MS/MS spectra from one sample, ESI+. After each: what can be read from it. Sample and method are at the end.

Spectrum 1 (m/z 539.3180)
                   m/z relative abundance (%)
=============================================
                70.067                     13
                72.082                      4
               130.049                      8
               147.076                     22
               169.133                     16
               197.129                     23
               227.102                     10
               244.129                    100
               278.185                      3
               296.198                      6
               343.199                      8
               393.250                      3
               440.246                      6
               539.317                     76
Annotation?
[M+H]+ of C25H42N6O7; a weak lead is CC(C)C(N)C(=O)N1CCCC1C(=O)NC(C(=O)N1CCCC1C(=O)NC(CCC(N)=O)C(=O)O)C(C)C or something close to it. Likely class: Carboxylic acids and derivatives. Confidence 0.63. Observed at 3.6 min.
Chance of each structure for C25H42N6O7 [M+H]+: CC(C)C(N)C(=O)N1CCCC1C(=O)NC(C(=O)N1CCCC1C(=O)NC(CCC(N)=O)C(=O)O)C(C)C 0.63; other 0.37
Peak formulas, by exact mass: 147.076: C5H11N2O3+; 197.129: C10H17N2O2+; 227.102: C10H15N2O4+; 296.198: C15H26N3O3+; 343.199: C15H27N4O5+; 539.317: C25H43N6O7+ precursor

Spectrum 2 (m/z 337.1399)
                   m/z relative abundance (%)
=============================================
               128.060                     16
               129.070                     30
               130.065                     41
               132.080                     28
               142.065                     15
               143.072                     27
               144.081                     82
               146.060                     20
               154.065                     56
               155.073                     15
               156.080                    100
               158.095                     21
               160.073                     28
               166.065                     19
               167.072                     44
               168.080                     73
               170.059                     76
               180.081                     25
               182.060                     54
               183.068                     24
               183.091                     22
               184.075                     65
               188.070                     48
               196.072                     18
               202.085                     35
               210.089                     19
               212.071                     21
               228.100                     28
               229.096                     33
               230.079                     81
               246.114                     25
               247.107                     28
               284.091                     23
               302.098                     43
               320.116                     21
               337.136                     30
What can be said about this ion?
Fragments with one fitting formula: 144.081 C10H10N+, 130.065 C9H8N+, 129.070 C10H9+. Often a marker: 130.065 (indole methylene); isomers are possible. Observed at 3.4 min.

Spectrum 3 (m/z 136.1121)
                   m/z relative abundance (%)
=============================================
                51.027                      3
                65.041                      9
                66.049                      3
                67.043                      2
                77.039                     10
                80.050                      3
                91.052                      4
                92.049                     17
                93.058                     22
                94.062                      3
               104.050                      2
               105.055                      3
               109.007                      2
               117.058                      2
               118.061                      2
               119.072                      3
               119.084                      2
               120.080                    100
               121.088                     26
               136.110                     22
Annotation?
Ion formula probably C9H14N+. This spectrum alone may not be enough to confirm it. Observed at 3.4 min.

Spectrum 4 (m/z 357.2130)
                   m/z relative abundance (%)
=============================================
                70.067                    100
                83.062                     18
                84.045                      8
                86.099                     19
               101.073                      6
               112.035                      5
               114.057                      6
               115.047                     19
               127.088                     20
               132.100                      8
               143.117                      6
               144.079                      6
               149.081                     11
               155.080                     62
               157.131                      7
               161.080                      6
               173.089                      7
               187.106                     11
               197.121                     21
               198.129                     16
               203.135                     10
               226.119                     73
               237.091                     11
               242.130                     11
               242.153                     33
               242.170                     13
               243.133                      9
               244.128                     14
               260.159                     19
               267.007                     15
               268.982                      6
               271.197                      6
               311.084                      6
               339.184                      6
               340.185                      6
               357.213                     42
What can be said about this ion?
Likely formula C16H28N4O5 ([M+H]+, ion C16H29N4O5+). Observed at 3.6 min.

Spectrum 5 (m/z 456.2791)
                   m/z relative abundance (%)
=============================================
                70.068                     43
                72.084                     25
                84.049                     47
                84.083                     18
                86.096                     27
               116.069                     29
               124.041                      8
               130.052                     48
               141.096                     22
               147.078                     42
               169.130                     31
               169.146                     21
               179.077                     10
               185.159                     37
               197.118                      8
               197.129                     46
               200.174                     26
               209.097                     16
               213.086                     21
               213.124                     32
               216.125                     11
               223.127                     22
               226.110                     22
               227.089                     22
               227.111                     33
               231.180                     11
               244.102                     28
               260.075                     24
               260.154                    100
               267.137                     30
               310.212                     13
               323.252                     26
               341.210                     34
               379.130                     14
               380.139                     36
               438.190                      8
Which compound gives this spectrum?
Likely formula C21H37N5O6 ([M+H]+, ion C21H38N5O6+). This scan alone may not settle the call. Confidence 0.84. Observed at 3.5 min.
Chance of each structure for C21H37N5O6 [M+H]+: CC(N)C(=O)N1CCCC1C(=O)NC(C(=O)NC(C(=O)NC(C)C(=O)O)C(C)C)C(C)C (in silico) 0.17; other 0.83
Peak formulas, by exact mass: 86.096: C5H12N+; 124.041: C6H6NO2+; 130.052: C8H6N2+•; 147.078: C5H11N2O3+; 169.146: C8H17N4+; 179.077: C4H11N4O4+; 197.118: C11H17O3+; 197.129: C10H17N2O2+; 209.097: C15H13O+; 213.124: C10H17N2O3+; 216.125: C11H14N5+; 244.102: C17H12N2+•; 260.075: C8H12N4O6+•; 260.154: C15H20N2O2+•; 267.137: C18H19O2+; 310.212: C16H28N3O3+; 341.210: C17H29N2O5+

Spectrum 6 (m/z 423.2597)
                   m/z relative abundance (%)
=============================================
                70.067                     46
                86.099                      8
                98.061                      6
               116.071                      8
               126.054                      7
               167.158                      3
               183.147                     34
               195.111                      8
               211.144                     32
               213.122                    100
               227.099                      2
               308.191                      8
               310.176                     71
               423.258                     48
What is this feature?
Fragments with one fitting formula: 116.071 C5H10NO2+, 98.061 C5H8NO+. Observed at 3.6 min.

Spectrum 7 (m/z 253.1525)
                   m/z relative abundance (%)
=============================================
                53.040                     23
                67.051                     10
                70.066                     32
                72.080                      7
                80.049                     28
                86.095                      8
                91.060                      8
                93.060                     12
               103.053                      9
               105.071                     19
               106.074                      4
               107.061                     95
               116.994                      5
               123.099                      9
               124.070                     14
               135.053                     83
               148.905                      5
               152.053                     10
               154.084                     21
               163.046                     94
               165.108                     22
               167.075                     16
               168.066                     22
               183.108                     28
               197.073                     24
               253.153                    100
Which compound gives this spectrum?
[M+Na]+ of C11H22N2O3; a weak lead is Valylleucine, CC(C)CC(NC(=O)C(N)C(C)C)C(=O)O or something close to it. This ion alone may not settle the call. Confidence 0.55. Observed at 3.5 min.
Peak formulas, by exact mass: 53.040: C4H5+; 70.066: C4H8N+; 80.049: C5H6N+; 105.071: C8H9+; 107.061: C6H7N2+; 135.053: C5H8N2NaO+; 154.084: C6H13NNaO2+ (C5H9NO lost); 253.153: C11H22N2NaO3+ precursor

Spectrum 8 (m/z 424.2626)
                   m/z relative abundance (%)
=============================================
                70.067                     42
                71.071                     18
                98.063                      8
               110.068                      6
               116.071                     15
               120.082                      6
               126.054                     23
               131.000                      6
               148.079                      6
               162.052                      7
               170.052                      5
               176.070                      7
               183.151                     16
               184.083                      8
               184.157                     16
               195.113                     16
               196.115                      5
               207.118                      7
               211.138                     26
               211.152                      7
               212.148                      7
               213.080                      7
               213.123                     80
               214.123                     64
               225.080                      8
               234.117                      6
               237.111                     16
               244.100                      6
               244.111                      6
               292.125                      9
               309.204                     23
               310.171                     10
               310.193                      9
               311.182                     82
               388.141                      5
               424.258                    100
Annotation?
Likely formula C21H34N4O5 ([M+H]+, ion C21H35N4O5+). What was isolated is the M+1 isotope of that ion. Confidence 0.85. Observed at 3.5 min.

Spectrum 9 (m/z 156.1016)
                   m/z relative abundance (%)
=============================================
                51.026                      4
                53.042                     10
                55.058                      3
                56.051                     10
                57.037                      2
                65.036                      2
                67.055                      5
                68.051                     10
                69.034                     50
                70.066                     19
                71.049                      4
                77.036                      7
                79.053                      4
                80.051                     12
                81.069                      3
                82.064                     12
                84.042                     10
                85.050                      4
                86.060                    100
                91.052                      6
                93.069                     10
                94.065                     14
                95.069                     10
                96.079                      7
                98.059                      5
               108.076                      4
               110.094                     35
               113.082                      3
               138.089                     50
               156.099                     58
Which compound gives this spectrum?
Fragments with one fitting formula: 94.065 C6H8N+, 86.060 C4H8NO+, 70.066 C4H8N+, 67.055 C5H7+. Often a marker: 70.066 (proline immonium); isomers are possible. Observed at 3.6 min.

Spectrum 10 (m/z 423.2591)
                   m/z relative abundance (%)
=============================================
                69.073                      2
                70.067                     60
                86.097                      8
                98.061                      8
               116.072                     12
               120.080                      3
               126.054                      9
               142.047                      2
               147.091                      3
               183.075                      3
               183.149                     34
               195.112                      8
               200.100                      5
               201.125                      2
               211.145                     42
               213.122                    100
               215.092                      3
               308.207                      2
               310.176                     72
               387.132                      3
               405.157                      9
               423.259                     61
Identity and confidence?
Likely formula C21H34N4O5 ([M+H]+, ion C21H35N4O5+). Observed at 3.5 min.

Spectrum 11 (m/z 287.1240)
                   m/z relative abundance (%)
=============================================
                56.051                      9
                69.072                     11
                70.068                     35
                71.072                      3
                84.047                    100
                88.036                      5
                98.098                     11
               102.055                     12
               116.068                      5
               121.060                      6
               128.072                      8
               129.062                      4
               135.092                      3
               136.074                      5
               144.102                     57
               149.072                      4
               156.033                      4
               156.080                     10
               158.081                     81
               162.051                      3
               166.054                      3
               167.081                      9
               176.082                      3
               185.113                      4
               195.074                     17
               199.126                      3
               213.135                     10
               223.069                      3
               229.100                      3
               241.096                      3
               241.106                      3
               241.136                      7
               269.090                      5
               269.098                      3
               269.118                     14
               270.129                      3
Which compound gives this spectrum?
Losses from the precursor: C5H7NO3 to 158.081. Fragments with one fitting formula: 128.072 C6H10NO2+, 102.055 C4H8NO2+, 98.098 C6H12N+. Observed at 3.4 min.

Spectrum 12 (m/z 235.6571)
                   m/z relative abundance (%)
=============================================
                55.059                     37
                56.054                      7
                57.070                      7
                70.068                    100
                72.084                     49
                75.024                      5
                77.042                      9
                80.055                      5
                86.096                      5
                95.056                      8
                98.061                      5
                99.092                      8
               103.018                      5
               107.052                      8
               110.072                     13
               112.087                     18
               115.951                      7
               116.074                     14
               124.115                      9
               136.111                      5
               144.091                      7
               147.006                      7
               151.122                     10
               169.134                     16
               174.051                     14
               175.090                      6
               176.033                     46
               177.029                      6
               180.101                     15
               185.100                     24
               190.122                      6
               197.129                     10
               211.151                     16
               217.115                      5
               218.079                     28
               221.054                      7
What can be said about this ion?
Not annotated. Observed at 3.6 min.

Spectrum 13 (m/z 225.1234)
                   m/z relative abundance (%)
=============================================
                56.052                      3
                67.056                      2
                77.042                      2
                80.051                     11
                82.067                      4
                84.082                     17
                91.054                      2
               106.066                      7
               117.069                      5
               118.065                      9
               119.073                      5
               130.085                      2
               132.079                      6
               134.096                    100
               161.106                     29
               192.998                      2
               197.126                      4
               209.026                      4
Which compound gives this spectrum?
Ion formula probably C11H17N2O3+. This scan alone may not settle the call. Observed at 3.6 min.

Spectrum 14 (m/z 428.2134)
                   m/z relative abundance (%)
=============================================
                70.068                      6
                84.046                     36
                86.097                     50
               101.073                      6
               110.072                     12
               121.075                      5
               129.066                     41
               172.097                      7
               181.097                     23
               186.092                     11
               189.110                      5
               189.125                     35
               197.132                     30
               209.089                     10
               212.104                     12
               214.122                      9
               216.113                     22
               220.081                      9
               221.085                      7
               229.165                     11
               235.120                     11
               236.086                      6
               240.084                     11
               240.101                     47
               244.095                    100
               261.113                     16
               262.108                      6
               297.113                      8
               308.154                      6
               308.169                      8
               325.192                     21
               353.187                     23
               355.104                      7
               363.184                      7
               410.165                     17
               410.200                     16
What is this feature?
Ion formula probably C21H31N3NaO5+. This ion alone may not settle the call. Confidence 0.79. Observed at 3.5 min.
Peak formulas, by exact mass: 86.097: C5H12N+; 110.072: C5H8N3+; 121.075: C7H9N2+; 129.066: C5H9N2O2+; 172.097: C8H14NO3+; 181.097: C9H13N2O2+; 186.092: C12H12NO+; 209.089: C8H14N2NaO3+; 214.122: C12H17NNaO+; 235.120: C14H16N2Na+; 240.084: C9H15NNaO5+; 261.113: C15H17O4+; 262.108: C14H16NO4+; 297.113: C18H17O4+; 325.192: C20H25N2O2+

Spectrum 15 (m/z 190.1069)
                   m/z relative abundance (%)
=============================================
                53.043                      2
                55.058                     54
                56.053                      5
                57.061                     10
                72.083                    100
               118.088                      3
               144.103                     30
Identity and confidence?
Ion formula probably C8H16NO4+. This spectrum alone may not be enough to confirm it. Some main peaks are unassigned, so the spectrum may be mixed. Observed at 3.4 min.

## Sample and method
Source given for the study: vinegar
Instrument: Agilent 5977B,  TripleTOF5600
Material: commercial vinegar
Study: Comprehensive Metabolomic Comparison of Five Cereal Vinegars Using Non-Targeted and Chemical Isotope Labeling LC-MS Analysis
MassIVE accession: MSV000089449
